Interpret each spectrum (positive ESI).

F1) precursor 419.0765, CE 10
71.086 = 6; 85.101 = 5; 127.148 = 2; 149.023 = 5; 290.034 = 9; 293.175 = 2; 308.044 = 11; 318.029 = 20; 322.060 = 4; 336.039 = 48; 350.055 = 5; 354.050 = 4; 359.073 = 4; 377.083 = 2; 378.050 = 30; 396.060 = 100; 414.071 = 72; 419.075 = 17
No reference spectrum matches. No formula scored well. By mass alone: 85.101 C6H13+, 71.086 C5H11+.

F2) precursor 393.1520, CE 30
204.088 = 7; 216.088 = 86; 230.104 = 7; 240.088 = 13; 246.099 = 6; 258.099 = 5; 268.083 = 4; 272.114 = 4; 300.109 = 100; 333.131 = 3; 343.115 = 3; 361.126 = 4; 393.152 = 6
Tentatively COC(=O)NC(C(=O)OC)C(O)Cc1c(C)nc2n(C)c3nc[nH]c3c(=O)n12 (C16H20N6O6, [M+H]+). Estimated probability 0.67.
Peak assignments: 204.088 C9H10N5O+; 216.088 C10H10N5O+; 230.104 C11H12N5O+; 240.088 C12H10N5O+; 246.099 C11H12N5O2+; 258.099 C12H12N5O2+; 268.083 C13H10N5O2+; 300.109 C14H14N5O3+ loss of C2H7NO3; 361.126 C15H17N6O5+ loss of CH4O; 393.152 C16H21N6O6+ precursor
Structure candidates for C16H20N6O6 [M+H]+, most likely first: COC(=O)NC(C(=O)OC)C(O)Cc1c(C)nc2n(C)c3nc[nH]c3c(=O)n12: 0.67; COC(=O)NC(CC(O)c1c(C)nc2n(C)c3nc[nH]c3c(=O)n12)C(=O)OC (in silico): 0.03; none of these: 0.30

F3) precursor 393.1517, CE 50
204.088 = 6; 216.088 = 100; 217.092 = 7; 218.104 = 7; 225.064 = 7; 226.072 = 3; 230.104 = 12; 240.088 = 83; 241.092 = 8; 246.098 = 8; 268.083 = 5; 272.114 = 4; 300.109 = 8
Tentatively COC(=O)NC(C(=O)OC)C(O)Cc1c(C)nc2n(C)c3nc[nH]c3c(=O)n12 (C16H20N6O6, [M+H]+). Estimated probability 0.63.
Peak assignments: 300.109 C14H14N5O3+ loss of C2H7NO3
Structure candidates for C16H20N6O6 [M+H]+, most likely first: COC(=O)NC(C(=O)OC)C(O)Cc1c(C)nc2n(C)c3nc[nH]c3c(=O)n12: 0.63; COC(=O)NC(CC(O)c1c(C)nc2n(C)c3nc[nH]c3c(=O)n12)C(=O)OC (in silico): 0.03; none of these: 0.34

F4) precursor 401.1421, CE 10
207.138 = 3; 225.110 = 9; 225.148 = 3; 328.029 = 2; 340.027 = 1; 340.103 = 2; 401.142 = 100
C16H26NaO10+; most likely C16H26O10 as [M+Na]+. No structure assigned. Estimated probability 0.83.
Peak assignments: 207.138 C13H19O2+; 225.110 C10H18NaO4+; 225.148 C13H21O3+; 401.142 C16H26NaO10+ precursor

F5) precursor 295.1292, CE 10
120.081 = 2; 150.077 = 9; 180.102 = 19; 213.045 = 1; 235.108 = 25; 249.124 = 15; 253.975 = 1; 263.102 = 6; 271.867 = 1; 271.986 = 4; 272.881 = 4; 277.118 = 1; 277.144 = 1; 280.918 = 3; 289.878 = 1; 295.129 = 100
[M+H]+ of C14H18N2O5; probably Aspartame, COC(=O)C(Cc1ccccc1)NC(=O)C(N)CC(=O)O or a near isomer. Estimated probability 0.77.
Peak assignments: 120.081 C8H10N+; 180.102 C10H14NO2+; 235.108 C12H15N2O3+ loss of C2H4O2; 249.124 C13H17N2O3+ loss of CH2O2; 263.102 C13H15N2O4+ loss of CH4O; 295.129 C14H19N2O5+ precursor
Structure candidates for C14H18N2O5 [M+H]+, most likely first: Aspartame, COC(=O)C(Cc1ccccc1)NC(=O)C(N)CC(=O)O: 0.77; COC(=O)C(Cc1ccccc1)NC(=O)CC(N)C(=O)O: 0.04; none of these: 0.19

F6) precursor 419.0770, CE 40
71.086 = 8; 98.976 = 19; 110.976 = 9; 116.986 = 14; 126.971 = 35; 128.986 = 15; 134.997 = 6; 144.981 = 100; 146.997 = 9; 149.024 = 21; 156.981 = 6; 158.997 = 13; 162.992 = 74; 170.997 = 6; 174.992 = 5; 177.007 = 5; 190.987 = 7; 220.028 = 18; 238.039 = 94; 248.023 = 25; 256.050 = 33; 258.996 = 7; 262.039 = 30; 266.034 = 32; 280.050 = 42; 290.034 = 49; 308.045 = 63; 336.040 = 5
Likely metal adduct ion. Estimated probability 0.59.

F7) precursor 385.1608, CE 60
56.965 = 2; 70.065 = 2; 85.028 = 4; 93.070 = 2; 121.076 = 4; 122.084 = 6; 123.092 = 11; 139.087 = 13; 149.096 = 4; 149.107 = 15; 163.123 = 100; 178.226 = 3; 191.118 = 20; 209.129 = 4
C17H25N2O8+; most likely C17H24N2O8 as [M+H]+. No structure assigned. Estimated probability 0.83.
Peak assignments: 123.092 C7H11N2+; 139.087 C7H11N2O+; 149.096 C10H13O+; 149.107 C9H13N2+; 163.123 C10H15N2+; 191.118 C11H15N2O+; 209.129 C11H17N2O2+
Structure candidates for C17H24N2O8 [M+H]+, most likely first: Cc1nc(C)c(C(=O)C(C)(C)OC2OC(C(=O)O)C(O)C(O)C2O)nc1C (in silico): 0.12; none of these: 0.88

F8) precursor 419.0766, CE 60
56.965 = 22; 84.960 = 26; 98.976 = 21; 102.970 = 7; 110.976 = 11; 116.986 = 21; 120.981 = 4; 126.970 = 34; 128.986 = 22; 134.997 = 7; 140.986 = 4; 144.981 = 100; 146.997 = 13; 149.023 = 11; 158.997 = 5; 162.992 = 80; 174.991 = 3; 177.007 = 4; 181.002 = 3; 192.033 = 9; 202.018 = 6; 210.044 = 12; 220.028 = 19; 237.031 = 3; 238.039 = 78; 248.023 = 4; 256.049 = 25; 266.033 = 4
Reads as calcium adduct ion (CaC17H19N2O8+). Estimated probability 0.64.

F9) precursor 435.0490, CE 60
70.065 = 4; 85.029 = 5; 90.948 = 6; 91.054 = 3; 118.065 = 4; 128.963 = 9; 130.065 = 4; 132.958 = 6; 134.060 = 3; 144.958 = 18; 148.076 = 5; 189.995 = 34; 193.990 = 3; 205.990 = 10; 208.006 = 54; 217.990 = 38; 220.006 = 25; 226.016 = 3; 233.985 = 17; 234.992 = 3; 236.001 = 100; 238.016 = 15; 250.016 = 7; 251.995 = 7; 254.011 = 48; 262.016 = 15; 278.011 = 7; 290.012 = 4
Reads as iron adduct ion (FeC17H19N2O8+). Estimated probability 0.53.

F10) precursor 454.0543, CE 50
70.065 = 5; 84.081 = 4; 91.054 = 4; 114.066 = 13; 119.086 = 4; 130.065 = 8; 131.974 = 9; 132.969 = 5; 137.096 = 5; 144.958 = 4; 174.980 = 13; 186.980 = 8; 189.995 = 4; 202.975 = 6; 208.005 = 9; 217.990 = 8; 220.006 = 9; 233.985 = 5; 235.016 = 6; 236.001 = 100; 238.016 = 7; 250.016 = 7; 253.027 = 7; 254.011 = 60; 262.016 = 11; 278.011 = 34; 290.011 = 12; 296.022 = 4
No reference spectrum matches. No formula scored well. By mass alone: 137.096 C9H13O+, 130.065 C9H8N+, 114.066 C4H8N3O+, 70.065 C4H8N+.

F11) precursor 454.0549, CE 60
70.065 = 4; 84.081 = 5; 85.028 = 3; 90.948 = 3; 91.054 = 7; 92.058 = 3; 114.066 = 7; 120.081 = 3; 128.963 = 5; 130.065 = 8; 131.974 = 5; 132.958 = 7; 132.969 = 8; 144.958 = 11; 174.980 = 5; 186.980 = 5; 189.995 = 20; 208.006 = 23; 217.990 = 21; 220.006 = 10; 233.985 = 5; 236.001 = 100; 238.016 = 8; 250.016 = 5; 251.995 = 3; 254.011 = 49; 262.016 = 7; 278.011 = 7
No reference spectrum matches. No formula scored well. By mass alone: 130.065 C9H8N+, 114.066 C4H8N3O+, 91.054 C7H7+.

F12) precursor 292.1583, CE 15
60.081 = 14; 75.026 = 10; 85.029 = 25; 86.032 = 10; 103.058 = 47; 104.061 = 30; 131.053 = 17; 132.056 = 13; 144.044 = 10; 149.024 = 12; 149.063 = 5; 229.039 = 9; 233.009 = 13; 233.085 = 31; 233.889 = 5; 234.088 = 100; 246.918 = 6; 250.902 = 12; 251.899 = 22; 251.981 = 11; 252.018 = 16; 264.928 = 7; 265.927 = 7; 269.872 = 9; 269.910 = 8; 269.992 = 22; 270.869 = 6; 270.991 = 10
Tentative composition C13H26NO4S+. A better scan would help confirm this.

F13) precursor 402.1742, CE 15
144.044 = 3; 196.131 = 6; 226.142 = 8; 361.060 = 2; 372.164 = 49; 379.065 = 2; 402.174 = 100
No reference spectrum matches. Formula candidates: C16H29NNaO9+, score 0.23. Losses from the precursor: CH2O to 372.164, C6H8O6 to 226.142.

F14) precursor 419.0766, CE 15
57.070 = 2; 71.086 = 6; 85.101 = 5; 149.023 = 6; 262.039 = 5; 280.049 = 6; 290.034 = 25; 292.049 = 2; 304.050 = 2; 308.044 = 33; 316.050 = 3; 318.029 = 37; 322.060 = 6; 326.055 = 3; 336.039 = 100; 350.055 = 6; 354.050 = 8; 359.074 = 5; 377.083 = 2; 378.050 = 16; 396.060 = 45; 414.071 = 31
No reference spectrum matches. No formula scored well. Losses from the precursor: C5H7NO3 to 290.034. By mass alone: 85.101 C6H13+, 71.086 C5H11+.

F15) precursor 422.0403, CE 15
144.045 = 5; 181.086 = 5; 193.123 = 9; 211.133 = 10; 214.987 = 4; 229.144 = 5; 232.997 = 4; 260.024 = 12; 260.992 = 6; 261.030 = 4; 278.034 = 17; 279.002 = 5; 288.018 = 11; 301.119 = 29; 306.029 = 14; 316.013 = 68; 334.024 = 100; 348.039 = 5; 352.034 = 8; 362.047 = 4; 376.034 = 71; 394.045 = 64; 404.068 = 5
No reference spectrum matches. No formula scored well. Losses from the precursor: CO to 394.045, CH2O2 to 376.034.

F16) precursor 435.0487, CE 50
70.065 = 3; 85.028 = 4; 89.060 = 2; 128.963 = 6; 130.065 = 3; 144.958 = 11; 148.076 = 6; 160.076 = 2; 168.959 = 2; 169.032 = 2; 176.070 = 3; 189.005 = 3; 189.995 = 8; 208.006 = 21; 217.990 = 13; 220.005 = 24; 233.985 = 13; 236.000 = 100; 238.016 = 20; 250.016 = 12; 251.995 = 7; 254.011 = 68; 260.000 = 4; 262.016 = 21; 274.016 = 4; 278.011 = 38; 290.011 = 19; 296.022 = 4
Reads as iron adduct ion (FeC17H19N2O8+). Estimated probability 0.53.

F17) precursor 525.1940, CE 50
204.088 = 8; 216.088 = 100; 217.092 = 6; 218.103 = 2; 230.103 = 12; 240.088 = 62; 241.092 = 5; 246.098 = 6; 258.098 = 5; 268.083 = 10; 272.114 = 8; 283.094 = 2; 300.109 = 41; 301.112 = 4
[M+H]+ of C21H28N6O10; a weak lead is COC(=O)NC(C(=O)OC)C(O)Cc1c(C)nc2n(C)c3c(ncn3C3OC(CO)C(O)C3O)c(=O)n12 or something close to it. Estimated probability 0.51.
Structure candidates for C21H28N6O10 [M+H]+, most likely first: COC(=O)NC(C(=O)OC)C(O)Cc1c(C)nc2n(C)c3c(ncn3C3OC(CO)C(O)C3O)c(=O)n12: 0.34; none of these: 0.66

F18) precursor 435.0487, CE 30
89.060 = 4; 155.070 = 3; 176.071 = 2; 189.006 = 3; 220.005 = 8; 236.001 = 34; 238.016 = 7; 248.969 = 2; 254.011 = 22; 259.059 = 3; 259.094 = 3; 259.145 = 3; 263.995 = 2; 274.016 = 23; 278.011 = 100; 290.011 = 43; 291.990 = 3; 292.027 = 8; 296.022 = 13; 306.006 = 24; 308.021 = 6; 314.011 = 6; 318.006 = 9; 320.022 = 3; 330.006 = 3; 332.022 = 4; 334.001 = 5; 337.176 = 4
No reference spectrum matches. No formula scored well. Losses from the precursor: C5H7NO3 to 306.006.

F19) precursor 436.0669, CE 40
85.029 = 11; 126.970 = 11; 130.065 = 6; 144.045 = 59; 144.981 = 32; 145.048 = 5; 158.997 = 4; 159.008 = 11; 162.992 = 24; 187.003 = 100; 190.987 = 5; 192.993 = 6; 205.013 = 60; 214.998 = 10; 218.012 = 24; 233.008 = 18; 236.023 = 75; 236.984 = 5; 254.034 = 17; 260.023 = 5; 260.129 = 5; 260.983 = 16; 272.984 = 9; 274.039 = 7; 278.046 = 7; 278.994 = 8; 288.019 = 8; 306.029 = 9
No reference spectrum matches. No formula scored well. By mass alone: 130.065 C9H8N+, 85.029 C4H5O2+.

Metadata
Study organism: Homo sapiens
Title: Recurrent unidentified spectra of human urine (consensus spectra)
